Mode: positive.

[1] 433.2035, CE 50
70.065/83[C4H8N+]  79.107/35
84.044/100[C4H6NO+]  116.070/41[C5H10NO2+]
163.816/32  376.412/36
ID: Tentatively glutamylglutamylarginine, NC(N)=NCCCC(NC(=O)C(CCC(=O)O)NC(=O)C(N)CCC(=O)O)C(=O)O or a related isomer (C16H28N6O8, [M+H]+). Class: Polypeptides. This scan alone may not settle the call. Observed at 14.0 min.
Structure candidates for C16H28N6O8 [M+H]+, most likely first: glutamylglutamylarginine, NC(N)=NCCCC(NC(=O)C(CCC(=O)O)NC(=O)C(N)CCC(=O)O)C(=O)O 12% | not listed 88%

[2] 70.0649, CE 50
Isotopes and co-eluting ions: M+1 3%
41.038/1[C3H5+]  43.054/1[C3H7+]
68.049/1  70.065/100[C4H8N+ (precursor)]
ID: Ion formula C4H8N+; adduct and structure open. Observed at 14.0 min.

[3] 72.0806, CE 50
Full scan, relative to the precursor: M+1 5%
44.050/1  53.038/2
55.054/100[C4H7+]  57.057/15
72.081/87[C4H10N+ (precursor)]
ID: Ion formula C4H10N+; adduct and structure open. Possibly formed in the source. Observed at 14.0 min.

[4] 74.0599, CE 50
41.605/4  47.832/4
56.049/100[C3H6N+]  57.033/50[C3H5O+]
74.060/97[C3H8NO+ (precursor)]
ID: Ion formula C3H8NO+; adduct and structure open. Possibly formed in the source. Observed at 14.1 min.

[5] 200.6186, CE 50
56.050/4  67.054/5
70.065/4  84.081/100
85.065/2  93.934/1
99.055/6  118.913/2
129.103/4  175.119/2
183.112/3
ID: Unassigned. Observed at 14.1 min.

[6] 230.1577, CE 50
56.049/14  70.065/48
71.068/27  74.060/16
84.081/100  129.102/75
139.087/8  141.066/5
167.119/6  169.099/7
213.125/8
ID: Tentative composition C11H21N2O3+. The selected precursor is its M+1 isotope peak. The spectrum may be mixed. Observed at 14.1 min.

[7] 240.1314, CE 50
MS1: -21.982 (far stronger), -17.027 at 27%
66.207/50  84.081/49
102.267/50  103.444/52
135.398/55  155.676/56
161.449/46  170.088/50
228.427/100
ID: Ion formula C9H19N3NaO3+; adduct and structure open. Another ion of the same compound would help confirm this. Some main peaks are unassigned, so the spectrum may be mixed. Observed at 14.1 min.

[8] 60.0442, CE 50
42.034/23[C2H4N+]  43.018/30[C2H3O+]
60.044/100[C2H6NO+ (precursor)]
ID: Ion formula C2H6NO+; adduct and structure open. Class: Carboximidic acids and derivatives. Possibly formed in the source. Observed at 14.1 min.

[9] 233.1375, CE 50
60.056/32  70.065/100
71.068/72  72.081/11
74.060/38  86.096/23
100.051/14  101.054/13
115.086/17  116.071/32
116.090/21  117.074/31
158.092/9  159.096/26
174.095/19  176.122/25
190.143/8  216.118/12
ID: Fragments with one fitting formula: 158.092 C6H12N3O2+, 115.086 C5H11N2O+, 100.051 C3H6N3O+, 86.096 C5H12N+, 74.060 C3H8NO+, 72.081 C4H10N+, 70.065 C4H8N+. Possible markers: 86.096 (leucine or isoleucine immonium), 70.065 (proline immonium). The spectrum may be mixed. Observed at 14.1 min.

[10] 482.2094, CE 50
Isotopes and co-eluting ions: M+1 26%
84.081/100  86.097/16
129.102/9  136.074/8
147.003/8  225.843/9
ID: Fragments with one fitting formula: 129.102 C6H13N2O+, 86.097 C5H12N+, 84.081 C5H10N+. Possible markers: 86.097 (leucine or isoleucine immonium), 84.081 (lysine or pipecolate immonium). Observed at 14.1 min.

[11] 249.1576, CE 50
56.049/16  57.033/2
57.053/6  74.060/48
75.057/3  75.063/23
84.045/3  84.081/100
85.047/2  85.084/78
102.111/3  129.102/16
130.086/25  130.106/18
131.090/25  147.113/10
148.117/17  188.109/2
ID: Fragments with one fitting formula: 147.113 C6H15N2O2+, 130.086 C6H12NO2+, 129.102 C6H13N2O+, 84.081 C5H10N+, 74.060 C3H8NO+, 56.049 C3H6N+. Possible markers: 84.081 (lysine or pipecolate immonium). The spectrum may be mixed. Observed at 14.1 min.

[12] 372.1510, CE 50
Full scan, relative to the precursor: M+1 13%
51.921/10  60.044/16[C2H6NO+]
84.045/12[C4H6NO+]  84.081/13[C5H10N+]
87.912/10  110.071/100[C5H8N3+]
156.077/51[C6H10N3O2+]
ID: Tentatively NC(CO)C(=O)NC(CCC(=O)O)C(=O)NC(Cc1cnc[nH]1)C(=O)O or a related isomer (C14H21N5O7, [M+H]+). Observed at 14.1 min.
Structure candidates for C14H21N5O7 [M+H]+, most likely first: NC(CO)C(=O)NC(CCC(=O)O)C(=O)NC(Cc1cnc[nH]1)C(=O)O 25% | not listed 75%

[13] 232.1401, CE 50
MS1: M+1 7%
60.055/20  70.065/100[C4H8N+]
71.049/6[C4H7O+]  72.081/13[C4H10N+]
73.064/4  100.051/16[C3H6N3O+]
112.087/12[C5H10N3+]  115.086/13[C5H11N2O+]
116.070/37[C5H10NO2+]  130.097/5[C5H12N3O+]
158.092/22[C6H12N3O2+]  172.108/8[C7H14N3O2+]
173.092/17[C7H13N2O3+]  175.119/16[C6H15N4O2+]
197.103/4  198.087/5
215.114/10[C8H15N4O3+]  232.140/32[C8H18N5O3+ (precursor)]
ID: Tentatively Gly-Arg, N=C(N)NCCCC(NC(=O)CN)C(=O)O or a related isomer (C8H17N5O3, [M+H]+). Class: Carboxylic acids and derivatives. Observed at 14.1 min.
Structure candidates for C8H17N5O3 [M+H]+, most likely first: Gly-Arg, N=C(N)NCCCC(NC(=O)CN)C(=O)O 66% | Arginylglycine, N=C(N)NCCCC(N)C(=O)NCC(=O)O 3% | not listed 31%

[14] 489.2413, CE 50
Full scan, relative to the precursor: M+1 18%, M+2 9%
70.065/100[C4H8N+]  84.080/18[C5H10N+]
101.071/21[C4H9N2O+]  112.087/25[C5H10N3+]
115.086/14[C5H11N2O+]  129.066/16[C5H9N2O2+]
221.271/10  293.759/10
360.198/12[C13H26N7O5+]  446.522/9
469.451/10  489.243/29[C18H33N8O8+ (precursor)]
ID: Likely formula C18H32N8O8 ([M+H]+, ion C18H33N8O8+). Observed at 14.1 min.

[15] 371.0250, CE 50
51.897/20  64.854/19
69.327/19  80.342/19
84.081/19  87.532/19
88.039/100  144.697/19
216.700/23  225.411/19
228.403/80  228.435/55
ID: Tentative composition C6H17N2O12P2+. Another ion of the same compound would help confirm this. Some main peaks are unassigned, so the spectrum may be mixed. Observed at 14.1 min.

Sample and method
Source: Escherichia coli
MS platform: Thermo Orbitrap Exploris 240
This injection: time: 0 h; dose: 4x MIC; strain: clinical isolate; material: culture supernatant
Data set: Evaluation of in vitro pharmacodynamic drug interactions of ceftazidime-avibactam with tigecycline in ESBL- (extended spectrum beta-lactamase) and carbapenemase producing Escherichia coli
